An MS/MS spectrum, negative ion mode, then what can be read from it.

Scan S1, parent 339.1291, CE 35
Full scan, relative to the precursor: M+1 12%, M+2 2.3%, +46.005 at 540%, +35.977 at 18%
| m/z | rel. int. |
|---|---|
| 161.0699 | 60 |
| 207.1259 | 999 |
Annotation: The ion is C13H23O10-. A better scan would help confirm this. Some main peaks are unassigned, so the spectrum may be mixed. RT 1406 s.

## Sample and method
Listed for the study as a whole: Petroselinum crispum, blank sample
MS platform: LTQ-FT (Thermo Fisher Scientific)
This injection: tissue: shoot; treatment: cultivation shelf grown; cultivar: Paramount
Data set: LC-MS analysis of parsley
